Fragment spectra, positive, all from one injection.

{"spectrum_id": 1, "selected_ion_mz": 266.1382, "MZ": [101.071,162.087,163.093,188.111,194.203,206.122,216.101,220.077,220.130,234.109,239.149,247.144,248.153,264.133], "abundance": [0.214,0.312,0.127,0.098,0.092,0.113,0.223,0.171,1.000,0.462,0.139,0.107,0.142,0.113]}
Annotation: Tentative composition C14H20NO4+. Retention 4.2 min.

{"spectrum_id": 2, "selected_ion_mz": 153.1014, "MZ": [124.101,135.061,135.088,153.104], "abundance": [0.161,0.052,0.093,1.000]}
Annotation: Tentative composition C8H13N2O+. Confidence 0.62. Retention 5.3 min.

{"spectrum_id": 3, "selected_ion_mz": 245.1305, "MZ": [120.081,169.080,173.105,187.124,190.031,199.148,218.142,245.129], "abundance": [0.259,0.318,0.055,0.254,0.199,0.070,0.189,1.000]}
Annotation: Tentative composition C14H17N2O2+. A better scan would help confirm this. Retention 4.3 min.

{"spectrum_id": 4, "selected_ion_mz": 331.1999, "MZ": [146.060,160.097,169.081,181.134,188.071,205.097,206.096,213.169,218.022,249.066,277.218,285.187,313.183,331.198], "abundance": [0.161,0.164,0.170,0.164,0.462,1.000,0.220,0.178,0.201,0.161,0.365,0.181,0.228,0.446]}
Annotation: Tentative composition C19H27N2O3+. A better scan would help confirm this. Much of the strong signal is not assigned to this ion. Retention 4.9 min.

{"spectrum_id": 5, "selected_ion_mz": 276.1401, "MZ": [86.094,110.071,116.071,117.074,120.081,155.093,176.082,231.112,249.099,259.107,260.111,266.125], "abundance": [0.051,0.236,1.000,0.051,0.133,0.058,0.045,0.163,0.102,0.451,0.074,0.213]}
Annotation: Fragments with one fitting formula: 116.071 C5H10NO2+. Ranked ion formulas (unconfirmed): C12H22NO6+ (70% of fragment height). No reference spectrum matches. Retention 1.8 min.

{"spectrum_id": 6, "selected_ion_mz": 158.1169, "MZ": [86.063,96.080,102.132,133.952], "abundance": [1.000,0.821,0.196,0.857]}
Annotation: Likely formula C8H15NO2 ([M+H]+, ion C8H16NO2+). Retention 4.3 min.

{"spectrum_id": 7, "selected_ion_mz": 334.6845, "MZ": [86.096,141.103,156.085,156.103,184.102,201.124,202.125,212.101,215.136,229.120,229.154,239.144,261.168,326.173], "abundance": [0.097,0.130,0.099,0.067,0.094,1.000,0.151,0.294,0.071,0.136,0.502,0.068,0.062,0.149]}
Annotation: Fragments with one fitting formula: 86.096 C5H12N+. No formula scored well. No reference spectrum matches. Retention 2.9 min.

{"spectrum_id": 8, "selected_ion_mz": 236.1864, "MZ": [84.045,85.028,86.095,108.038,113.069,129.102,130.039,177.138,178.139,181.139,194.145,219.155,229.155,236.186], "abundance": [0.028,0.027,0.027,0.030,0.038,0.036,0.032,0.281,0.053,0.034,0.025,0.065,0.079,1.000], "ann": ["","","C5H12N+ loss of C7H10N4","","","","","C11H17N2+ loss of CH5N3","","","","","","C12H22N5+ precursor"]}
Annotation: The ion is C12H22N5+. A better scan would help confirm this. Confidence 0.97. Retention 2.0 min.

{"spectrum_id": 9, "selected_ion_mz": 287.1745, "MZ": [107.050,107.073,110.070,122.097,123.085,137.101,138.116,187.123,243.158,243.184,259.143,270.149,272.151,287.174], "abundance": [0.022,0.022,0.017,0.104,0.029,0.018,0.071,0.019,0.020,0.020,0.040,0.024,0.025,1.000], "ann": ["C7H7O+ loss of C10H16N2O","","","C8H12N+ loss of C9H11NO2","","","","C12H15N2+ loss of C5H8O2","","C16H23N2+ loss of CO2","C15H19N2O2+ loss of C2H4","C17H20NO2+ loss of NH3","","C17H23N2O2+ precursor"]}
Annotation: Likely formula C17H22N2O2 ([M+H]+, ion C17H23N2O2+). Confidence 0.81. Retention 3.4 min.

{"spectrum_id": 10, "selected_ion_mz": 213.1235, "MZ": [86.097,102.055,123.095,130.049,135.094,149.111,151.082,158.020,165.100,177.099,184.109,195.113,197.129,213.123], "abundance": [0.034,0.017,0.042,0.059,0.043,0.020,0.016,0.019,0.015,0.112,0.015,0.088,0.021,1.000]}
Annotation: The ion is C10H17N2O3+. A better scan would help confirm this. Retention 1.2 min.

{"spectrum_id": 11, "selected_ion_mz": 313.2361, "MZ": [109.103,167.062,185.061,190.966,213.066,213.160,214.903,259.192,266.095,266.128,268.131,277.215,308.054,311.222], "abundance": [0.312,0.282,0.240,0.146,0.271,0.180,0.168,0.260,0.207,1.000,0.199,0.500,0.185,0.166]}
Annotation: Tentative composition C18H33O4+. Retention 4.9 min.

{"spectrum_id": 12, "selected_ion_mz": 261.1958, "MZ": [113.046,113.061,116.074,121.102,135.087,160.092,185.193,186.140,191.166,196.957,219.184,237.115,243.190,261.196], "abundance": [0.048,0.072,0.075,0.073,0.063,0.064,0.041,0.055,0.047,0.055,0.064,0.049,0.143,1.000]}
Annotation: Precursor loses C2H2O to 219.184. Fragments with one fitting formula: 121.102 C9H13+. No formula scored well. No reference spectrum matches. Retention 4.7 min.

{"spectrum_id": 13, "selected_ion_mz": 635.3026, "MZ": [181.097,215.138,244.129,292.129,332.219,341.181,344.179,421.170,422.171,455.217,632.313,633.311,633.351,635.308], "abundance": [0.306,1.000,0.259,0.300,0.170,0.313,0.196,0.416,0.162,0.173,0.306,0.389,0.176,0.965], "ann": ["C9H13N2O2+","C10H19N2O3+","C10H18N3O4+","C14H18N3O4+","","","","","","","","","","C29H43N6O10+ precursor"]}
Annotation: Likely formula C29H42N6O10 ([M+H]+, ion C29H43N6O10+). A better scan would help confirm this. Confidence 0.88. Retention 2.2 min.
Ranked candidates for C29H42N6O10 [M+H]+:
- 17% CC(C)C(NC(=O)C1CCCN1C(=O)C(CCC(=O)O)NC(=O)C(CCC(N)=O)NC(=O)C(N)Cc1ccc(O)cc1)C(=O)O (in silico)
- 83% not listed

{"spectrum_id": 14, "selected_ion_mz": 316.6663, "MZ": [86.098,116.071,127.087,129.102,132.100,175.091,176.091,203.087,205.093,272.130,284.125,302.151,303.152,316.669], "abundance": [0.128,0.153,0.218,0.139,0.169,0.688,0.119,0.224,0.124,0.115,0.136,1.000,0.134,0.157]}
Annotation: Fragments with one fitting formula: 116.071 C5H10NO2+, 86.098 C5H12N+. No formula scored well. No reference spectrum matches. Retention 2.4 min.

{"spectrum_id": 15, "selected_ion_mz": 571.3069, "MZ": [197.129,213.089,213.125,215.140,226.119,230.113,231.118,244.127,328.222,332.217,428.215,455.215,569.298,571.309], "abundance": [0.109,0.107,0.119,0.595,0.115,1.000,0.150,0.102,0.141,0.242,0.132,0.142,0.091,0.522], "ann": ["C10H17N2O2+","","","","C10H16N3O3+","C9H16N3O4+","","","","C15H30N3O5+","","C20H31N4O8+ loss of C5H12N2O","","C25H43N6O9+ precursor"]}
Annotation: Tentatively CCC(C)C(NC(=O)C(N)CCC(=O)O)C(=O)NC(C(=O)N1CCCC1C(=O)NC(CC(N)=O)C(=O)O)C(C)C or a related isomer (C25H42N6O9, [M+H]+). A better scan would help confirm this. Confidence 0.50. Retention 2.2 min.
Ranked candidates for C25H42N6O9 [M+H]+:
- 11% CCC(C)C(NC(=O)C(N)CCC(=O)O)C(=O)NC(C(=O)N1CCCC1C(=O)NC(CC(N)=O)C(=O)O)C(C)C
- 89% not listed

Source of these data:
Organism or sample type: Staphylococcus gallinarum
Acquired on: maXis
Extract: methanol
Setting: healthy human skin isolate
Medium: Tryptic Soy Broth
Material: bacterial culture supernatant extract
Project: Staphylococcus healthy skin isolates
